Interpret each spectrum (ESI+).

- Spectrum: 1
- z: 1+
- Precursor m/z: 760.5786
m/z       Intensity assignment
183.998   100.00    C3H7NO6P+
496.303   2.18
506.500   2.12
522.343   2.39
575.502   7.59
605.626   4.20
606.566   50.68
619.562   2.49
742.564   12.10
743.530   4.46
A weak lead: PC 34:1, C42H82NO8P, [M+H]+. This scan alone may not settle the call. Confidence 0.60. Retention 1796 s.

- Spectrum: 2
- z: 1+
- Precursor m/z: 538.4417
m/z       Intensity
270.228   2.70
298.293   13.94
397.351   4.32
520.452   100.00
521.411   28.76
Tentative composition C32H60NO5+. This scan alone may not settle the call. Retention 1798 s.

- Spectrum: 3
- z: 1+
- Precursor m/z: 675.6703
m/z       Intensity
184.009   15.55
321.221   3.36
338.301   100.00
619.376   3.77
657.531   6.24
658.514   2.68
Tentative composition C44H87N2O2+. This scan alone may not settle the call. Much of the strong signal is not assigned to this ion. Retention 1802 s.

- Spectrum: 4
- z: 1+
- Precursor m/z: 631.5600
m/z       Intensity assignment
91.054    7.17      C7H7+
93.069    24.96     C7H9+
95.085    100.00    C7H11+
97.064    7.01      C6H9O+
97.101    36.69     C7H13+
107.085   21.36     C8H11+
109.100   64.40     C8H13+
111.116   19.12     C8H15+
119.085   9.68      C9H11+
121.100   33.98     C9H13+
123.116   34.01     C9H15+
133.100   10.55     C10H13+
135.116   24.78     C10H15+
137.131   14.87     C10H17+
147.116   9.58      C11H15+
149.131   11.92     C11H17+
151.147   6.88      C11H19+
161.131   9.88      C12H17+
163.147   8.58      C12H19+
177.162   7.21      C13H21+
341.302   35.50     C21H41O3+
631.560   63.48     precursor
Ion C41H75O4+, likely [M+H-H2O]+ of C41H76O5; structure open. Confidence 0.90. Retention 1809 s.

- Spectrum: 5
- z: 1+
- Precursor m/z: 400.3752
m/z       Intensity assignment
129.090   64.16     C7H13O2+
298.308   51.12     C19H40NO+ (loss of C5H10O2)
400.376   100.00    precursor
Tentative composition C24H50NO3+. Confidence 0.74. Retention 1813 s.

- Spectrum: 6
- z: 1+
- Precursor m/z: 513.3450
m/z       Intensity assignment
270.277   2.76
298.308   6.60
316.318   3.83
345.159   3.28
401.221   36.30     C24H34O3P+ (loss of C8H16)
457.283   100.00    C28H42O3P+ (loss of C4H8)
513.345   48.61     precursor
Tentative composition C32H50O3P+. Confidence 0.72. Retention 1821 s.
Chance of each structure for C32H49O3P [M+H]+: 12% CC(C)COp1oc2c(C(C)(C)C)cc(C(C)(C)C)cc2c2cc(C(C)(C)C)cc(C(C)(C)C)c2o1; 8% CCCCOp1oc2c(C(C)(C)C)cc(C(C)(C)C)cc2c2cc(C(C)(C)C)cc(C(C)(C)C)c2o1 (in silico); 4% CC(C)COp1oc2c(CC(C)C)cc(CC(C)C)cc2c2cc(CC(C)C)cc(CC(C)C)c2o1; 76% something else

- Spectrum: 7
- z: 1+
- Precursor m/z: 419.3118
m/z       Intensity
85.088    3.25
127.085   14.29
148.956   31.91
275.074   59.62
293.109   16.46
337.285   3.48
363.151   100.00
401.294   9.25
Tentative composition C26H43O4+. This scan alone may not settle the call. Much of the strong signal is not assigned to this ion. Retention 1824 s.

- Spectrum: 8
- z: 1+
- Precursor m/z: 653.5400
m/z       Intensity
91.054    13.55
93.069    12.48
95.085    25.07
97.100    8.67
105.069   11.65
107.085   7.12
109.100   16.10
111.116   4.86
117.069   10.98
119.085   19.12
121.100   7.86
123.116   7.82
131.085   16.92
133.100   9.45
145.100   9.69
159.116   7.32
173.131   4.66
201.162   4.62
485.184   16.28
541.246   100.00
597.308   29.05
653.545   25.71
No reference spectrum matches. Formula: undetermined. Low-mass fragments fit 159.116 C12H15+, 145.100 C11H13+, 133.100 C10H13+, 131.085 C10H11+, 123.116 C9H15+, 121.100 C9H13+, 119.085 C9H11+, 117.069 C9H9+, 109.100 C8H13+, 107.085 C8H11+, 105.069 C8H9+, 97.100 C7H13+, 95.085 C7H11+, 93.069 C7H9+, 91.054 C7H7+. Retention 1826 s.

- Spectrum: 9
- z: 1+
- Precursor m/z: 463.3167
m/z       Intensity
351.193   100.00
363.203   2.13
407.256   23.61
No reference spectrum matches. Formula candidates: C31H43O3+ (score 0.82, explains 86%); C23H47N2O5S+ (score 0.14, explains 92%). If C31H43O3+: assigned ions: 407.256 C27H35O3+, 351.193 C23H27O3+. Mass differences fit C4H8 to 407.256. Retention 1832 s.

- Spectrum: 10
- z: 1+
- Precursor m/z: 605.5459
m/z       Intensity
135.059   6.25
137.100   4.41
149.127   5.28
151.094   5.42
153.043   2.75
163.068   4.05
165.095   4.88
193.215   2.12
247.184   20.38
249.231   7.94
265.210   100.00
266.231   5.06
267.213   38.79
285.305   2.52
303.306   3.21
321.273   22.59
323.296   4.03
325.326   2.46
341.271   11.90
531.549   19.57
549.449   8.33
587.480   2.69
Tentative composition C39H73O4+. Retention 1856 s.

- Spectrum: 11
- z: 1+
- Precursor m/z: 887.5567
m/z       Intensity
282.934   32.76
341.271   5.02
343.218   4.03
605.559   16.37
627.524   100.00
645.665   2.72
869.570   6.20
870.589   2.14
The ion is C45H85NaO13P+. This scan alone may not settle the call. Retention 1858 s.

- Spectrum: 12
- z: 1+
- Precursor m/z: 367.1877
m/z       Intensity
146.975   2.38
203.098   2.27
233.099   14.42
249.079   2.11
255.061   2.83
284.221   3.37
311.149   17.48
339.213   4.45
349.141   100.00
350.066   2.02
The ion is C23H27O4+. This scan alone may not settle the call. Much of the strong signal is not assigned to this ion. Retention 1876 s.

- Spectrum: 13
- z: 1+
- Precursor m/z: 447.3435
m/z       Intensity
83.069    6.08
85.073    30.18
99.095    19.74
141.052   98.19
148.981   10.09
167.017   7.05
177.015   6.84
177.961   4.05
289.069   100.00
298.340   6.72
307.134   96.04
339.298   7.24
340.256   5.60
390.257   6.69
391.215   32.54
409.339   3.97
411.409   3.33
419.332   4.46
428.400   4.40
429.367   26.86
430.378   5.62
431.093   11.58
Tentative composition C28H47O4+. This scan alone may not settle the call. Much of the strong signal is not assigned to this ion. Retention 1880 s.

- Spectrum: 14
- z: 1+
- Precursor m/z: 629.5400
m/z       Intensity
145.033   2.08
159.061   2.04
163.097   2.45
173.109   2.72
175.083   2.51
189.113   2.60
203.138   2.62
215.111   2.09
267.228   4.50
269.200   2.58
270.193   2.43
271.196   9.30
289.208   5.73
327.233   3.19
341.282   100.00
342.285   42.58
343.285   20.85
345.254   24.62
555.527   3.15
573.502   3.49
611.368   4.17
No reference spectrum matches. Formula candidates: C36H73N2O6+ (score 0.09, explains 53%). Retention 1882 s.

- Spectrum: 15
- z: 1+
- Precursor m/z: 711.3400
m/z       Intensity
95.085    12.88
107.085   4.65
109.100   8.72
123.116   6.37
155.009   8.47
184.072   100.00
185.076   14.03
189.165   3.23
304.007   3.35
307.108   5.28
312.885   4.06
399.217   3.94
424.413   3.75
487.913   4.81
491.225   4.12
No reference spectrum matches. Formula: undetermined. Low-mass fragments fit 123.116 C9H15+, 109.100 C8H13+, 95.085 C7H11+. Retention 1890 s.

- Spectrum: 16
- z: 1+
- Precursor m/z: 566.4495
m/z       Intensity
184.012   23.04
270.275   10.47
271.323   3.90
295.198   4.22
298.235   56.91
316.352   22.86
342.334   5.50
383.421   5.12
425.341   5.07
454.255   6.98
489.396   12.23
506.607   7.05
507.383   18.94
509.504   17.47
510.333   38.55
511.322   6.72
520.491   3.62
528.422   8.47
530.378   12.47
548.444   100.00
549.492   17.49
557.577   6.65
The ion is C30H65NO6P+. This scan alone may not settle the call. Retention 1895 s.

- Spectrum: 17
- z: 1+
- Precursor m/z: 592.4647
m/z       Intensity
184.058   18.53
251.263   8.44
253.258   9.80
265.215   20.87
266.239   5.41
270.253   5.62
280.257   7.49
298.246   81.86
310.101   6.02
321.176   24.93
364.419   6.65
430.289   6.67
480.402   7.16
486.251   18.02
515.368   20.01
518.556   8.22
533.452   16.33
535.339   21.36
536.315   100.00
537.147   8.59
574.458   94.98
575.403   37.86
The ion is C32H67NO6P+. This scan alone may not settle the call. Retention 1896 s.

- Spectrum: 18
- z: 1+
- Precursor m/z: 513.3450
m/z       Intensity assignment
270.277   2.15
401.221   22.95     C24H34O3P+ (loss of C8H16)
457.283   100.00    C28H42O3P+ (loss of C4H8)
513.345   16.50     precursor
Tentative composition C32H50O3P+. Confidence 0.72. Retention 1897 s.
Chance of each structure for C32H49O3P [M+H]+: 12% CC(C)COp1oc2c(C(C)(C)C)cc(C(C)(C)C)cc2c2cc(C(C)(C)C)cc(C(C)(C)C)c2o1; 8% CCCCOp1oc2c(C(C)(C)C)cc(C(C)(C)C)cc2c2cc(C(C)(C)C)cc(C(C)(C)C)c2o1 (in silico); 4% CC(C)COp1oc2c(CC(C)C)cc(CC(C)C)cc2c2cc(CC(C)C)cc(CC(C)C)c2o1; 76% something else

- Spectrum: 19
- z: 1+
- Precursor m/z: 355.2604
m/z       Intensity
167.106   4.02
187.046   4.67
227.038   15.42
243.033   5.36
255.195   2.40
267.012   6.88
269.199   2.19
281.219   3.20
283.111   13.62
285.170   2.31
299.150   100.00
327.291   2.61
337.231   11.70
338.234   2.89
Tentative composition C24H35O2+. This scan alone may not settle the call. Much of the strong signal is not assigned to this ion. Retention 1901 s.

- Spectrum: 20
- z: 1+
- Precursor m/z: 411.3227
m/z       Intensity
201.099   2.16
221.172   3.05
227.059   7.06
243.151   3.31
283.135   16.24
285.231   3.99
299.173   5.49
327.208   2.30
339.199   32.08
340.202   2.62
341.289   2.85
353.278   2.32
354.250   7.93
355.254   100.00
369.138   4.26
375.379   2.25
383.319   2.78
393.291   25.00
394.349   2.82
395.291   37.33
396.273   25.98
Tentative composition C28H43O2+. This scan alone may not settle the call. Much of the strong signal is not assigned to this ion. Retention 1904 s.

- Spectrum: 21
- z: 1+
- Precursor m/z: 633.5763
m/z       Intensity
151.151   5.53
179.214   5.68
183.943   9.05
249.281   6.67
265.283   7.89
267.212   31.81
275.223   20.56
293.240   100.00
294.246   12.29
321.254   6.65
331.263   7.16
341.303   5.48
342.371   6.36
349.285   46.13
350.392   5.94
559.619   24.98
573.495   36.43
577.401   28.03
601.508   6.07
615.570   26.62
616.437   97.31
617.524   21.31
Tentative composition C41H77O4+. This scan alone may not settle the call. Retention 1905 s.

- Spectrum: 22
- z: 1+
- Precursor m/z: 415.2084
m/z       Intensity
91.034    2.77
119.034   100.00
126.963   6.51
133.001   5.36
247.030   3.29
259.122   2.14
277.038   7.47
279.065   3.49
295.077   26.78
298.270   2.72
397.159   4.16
Tentative composition C24H31O6+. This scan alone may not settle the call. Retention 1908 s.

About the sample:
Organism or sample type: Homo sapiens
Mass spectrometer: LTQ Orbitrap Velos
Preparation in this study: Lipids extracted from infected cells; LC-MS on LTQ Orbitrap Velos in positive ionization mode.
Strain: 2B4
Method: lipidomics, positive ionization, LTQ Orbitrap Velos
Material: cells
Time: 24 h post-infection
Dose: MOI 5
Treatment: icSARS-CoV delta ORF6 mutant infection
Data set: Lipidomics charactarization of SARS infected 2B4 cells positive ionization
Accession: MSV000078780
